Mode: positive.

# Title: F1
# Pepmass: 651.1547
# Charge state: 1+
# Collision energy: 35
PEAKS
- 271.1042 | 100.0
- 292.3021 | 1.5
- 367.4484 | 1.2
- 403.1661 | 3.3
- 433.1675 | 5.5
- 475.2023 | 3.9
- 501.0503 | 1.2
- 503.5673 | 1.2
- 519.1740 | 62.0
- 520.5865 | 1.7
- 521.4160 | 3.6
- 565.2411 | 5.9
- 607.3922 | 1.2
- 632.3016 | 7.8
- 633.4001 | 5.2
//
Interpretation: Composition C29H31O17+; not identified further. A better scan would help confirm this. It comes off at 3645 s.

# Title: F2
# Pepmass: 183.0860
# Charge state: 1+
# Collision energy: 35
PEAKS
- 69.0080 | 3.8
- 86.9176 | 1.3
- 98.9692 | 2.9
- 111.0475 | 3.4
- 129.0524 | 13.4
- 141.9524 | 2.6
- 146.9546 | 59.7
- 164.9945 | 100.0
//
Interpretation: Ion formula probably C6H15O6+. A better scan would help confirm this. Some main peaks are unassigned, so the spectrum may be mixed. The spectrum may be mixed. It comes off at 3524 s.

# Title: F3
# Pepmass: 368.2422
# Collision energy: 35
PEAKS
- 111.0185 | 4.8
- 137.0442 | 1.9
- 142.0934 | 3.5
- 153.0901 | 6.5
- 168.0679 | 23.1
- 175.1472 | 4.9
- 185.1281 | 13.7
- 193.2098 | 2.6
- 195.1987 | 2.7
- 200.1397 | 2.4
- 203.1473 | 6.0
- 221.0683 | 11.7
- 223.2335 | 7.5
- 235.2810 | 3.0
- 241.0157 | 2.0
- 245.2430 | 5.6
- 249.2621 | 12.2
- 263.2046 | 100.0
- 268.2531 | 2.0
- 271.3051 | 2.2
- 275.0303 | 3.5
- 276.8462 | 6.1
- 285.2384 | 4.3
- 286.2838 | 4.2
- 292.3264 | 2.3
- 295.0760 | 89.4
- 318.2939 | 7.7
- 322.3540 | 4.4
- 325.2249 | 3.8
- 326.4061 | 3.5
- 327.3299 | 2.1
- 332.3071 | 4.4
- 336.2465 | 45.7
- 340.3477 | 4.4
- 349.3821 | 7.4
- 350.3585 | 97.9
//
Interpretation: Ion formula probably C20H34NO5+. A better scan would help confirm this. Some main peaks are unassigned, so the spectrum may be mixed. It comes off at 3540 s.

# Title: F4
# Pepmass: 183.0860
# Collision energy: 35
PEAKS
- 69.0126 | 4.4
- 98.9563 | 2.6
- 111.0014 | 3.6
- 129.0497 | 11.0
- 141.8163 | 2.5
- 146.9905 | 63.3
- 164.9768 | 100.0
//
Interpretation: Ion formula probably C6H15O6+. A better scan would help confirm this. Some main peaks are unassigned, so the spectrum may be mixed. The spectrum may be mixed. It comes off at 3489 s.

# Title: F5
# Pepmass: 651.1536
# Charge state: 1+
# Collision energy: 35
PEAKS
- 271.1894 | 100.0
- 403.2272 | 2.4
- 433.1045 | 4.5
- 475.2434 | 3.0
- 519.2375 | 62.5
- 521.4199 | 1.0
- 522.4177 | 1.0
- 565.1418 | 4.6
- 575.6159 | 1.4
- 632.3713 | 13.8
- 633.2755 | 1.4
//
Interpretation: Composition C29H31O17+; not identified further. A better scan would help confirm this. It comes off at 3448 s.

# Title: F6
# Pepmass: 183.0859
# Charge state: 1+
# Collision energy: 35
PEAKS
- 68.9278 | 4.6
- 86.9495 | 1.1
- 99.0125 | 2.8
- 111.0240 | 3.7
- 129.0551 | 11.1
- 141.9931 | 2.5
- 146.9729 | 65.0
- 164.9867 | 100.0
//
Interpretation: Ion formula probably C6H15O6+. A better scan would help confirm this. Some main peaks are unassigned, so the spectrum may be mixed. The spectrum may be mixed. It comes off at 3594 s.

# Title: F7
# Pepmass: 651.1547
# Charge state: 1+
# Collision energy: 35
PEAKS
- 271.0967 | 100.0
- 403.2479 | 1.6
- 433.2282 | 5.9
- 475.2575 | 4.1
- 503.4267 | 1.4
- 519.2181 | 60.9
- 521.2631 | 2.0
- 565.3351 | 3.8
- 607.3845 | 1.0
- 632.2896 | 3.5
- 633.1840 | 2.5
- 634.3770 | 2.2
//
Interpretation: Composition C29H31O17+; not identified further. A better scan would help confirm this. It comes off at 3555 s.
Assigned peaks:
  271.0967 = C16H15O4+

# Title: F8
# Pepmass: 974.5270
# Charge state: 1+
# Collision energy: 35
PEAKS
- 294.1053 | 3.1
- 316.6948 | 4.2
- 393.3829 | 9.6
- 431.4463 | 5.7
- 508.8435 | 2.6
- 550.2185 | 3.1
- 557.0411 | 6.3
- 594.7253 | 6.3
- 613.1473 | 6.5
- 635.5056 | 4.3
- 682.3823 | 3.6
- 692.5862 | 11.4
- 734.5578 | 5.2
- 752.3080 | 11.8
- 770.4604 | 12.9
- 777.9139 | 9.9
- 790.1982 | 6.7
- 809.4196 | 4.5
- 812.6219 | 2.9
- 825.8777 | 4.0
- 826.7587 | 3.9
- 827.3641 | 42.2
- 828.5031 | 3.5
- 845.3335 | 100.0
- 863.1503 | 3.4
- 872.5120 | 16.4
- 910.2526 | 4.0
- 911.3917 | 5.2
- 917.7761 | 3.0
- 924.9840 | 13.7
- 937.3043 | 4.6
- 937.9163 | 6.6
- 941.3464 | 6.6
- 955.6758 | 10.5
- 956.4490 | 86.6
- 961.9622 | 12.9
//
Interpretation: Ion formula probably C48H80NO19+. A better scan would help confirm this. Some main peaks are unassigned, so the spectrum may be mixed. It comes off at 3393 s.

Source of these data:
Listed for the study as a whole: Petroselinum crispum, blank sample
Instrument: LTQ-FT (Thermo Fisher Scientific)
Sample metadata: organism: Petroselinum crispum; tissue: root; treatment: cultivation shelf grown; cultivar: Paramount
Dataset: LC-MS analysis of parsley
